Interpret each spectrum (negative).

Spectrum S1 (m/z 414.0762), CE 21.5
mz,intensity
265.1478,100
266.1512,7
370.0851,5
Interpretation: Ranked ion formulas (unconfirmed): C22H21ClNOS2- (53% of fragment height). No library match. Retention 1.5 min.

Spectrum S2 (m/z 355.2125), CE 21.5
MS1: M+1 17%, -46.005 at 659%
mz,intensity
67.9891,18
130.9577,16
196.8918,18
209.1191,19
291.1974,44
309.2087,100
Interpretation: Composition C19H31O6-; not identified further. This scan alone may not settle the call. Retention 1.6 min.

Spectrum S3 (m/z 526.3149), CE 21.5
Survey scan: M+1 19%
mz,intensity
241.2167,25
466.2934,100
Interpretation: Tentative composition C24H49NO9P-. Confidence 0.83. Retention 2.2 min.
Peak formulas, by exact mass: 466.2934 C22H45NO7P- loss of C2H4O2 | 241.2167 C15H29O2-

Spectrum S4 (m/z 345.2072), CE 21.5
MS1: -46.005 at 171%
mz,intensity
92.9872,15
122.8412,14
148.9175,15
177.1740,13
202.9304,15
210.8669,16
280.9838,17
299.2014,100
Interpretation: Composition C21H29O4-; not identified further. This scan alone may not settle the call. Retention 3.3 min.

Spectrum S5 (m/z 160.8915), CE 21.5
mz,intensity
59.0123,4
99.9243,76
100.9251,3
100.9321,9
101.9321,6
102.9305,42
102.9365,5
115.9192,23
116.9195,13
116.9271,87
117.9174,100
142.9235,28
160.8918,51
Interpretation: Reads as inorganic or metal-containing ion. Confidence 0.80. The spectrum may be mixed. Retention 3.7 min.

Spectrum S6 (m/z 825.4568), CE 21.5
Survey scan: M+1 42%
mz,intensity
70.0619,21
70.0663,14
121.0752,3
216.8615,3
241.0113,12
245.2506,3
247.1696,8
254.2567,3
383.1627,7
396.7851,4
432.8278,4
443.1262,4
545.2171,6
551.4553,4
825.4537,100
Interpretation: Tentative composition C43H70O13P-. Retention 8.3 min.

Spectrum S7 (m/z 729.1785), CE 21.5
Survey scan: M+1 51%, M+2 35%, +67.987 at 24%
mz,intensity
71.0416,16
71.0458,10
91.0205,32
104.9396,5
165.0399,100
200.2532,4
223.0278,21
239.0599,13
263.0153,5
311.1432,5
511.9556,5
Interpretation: No confident formula. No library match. Retention 8.6 min.

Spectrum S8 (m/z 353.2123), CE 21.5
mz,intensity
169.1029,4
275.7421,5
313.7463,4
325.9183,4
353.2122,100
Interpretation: Tentative composition C23H29O3-. Retention 11.7 min.

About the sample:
Source: Solanum lycopersicum
MS platform: Thermo Q Exactive Plus Orbitrap
This injection: extract: isopropanol/chloroform/methanol lipid extraction; strain: Moneymaker; method: C30 reversed phase, negative mode; material: roots; treatment: hypoxia (48 h waterlogging)
Title: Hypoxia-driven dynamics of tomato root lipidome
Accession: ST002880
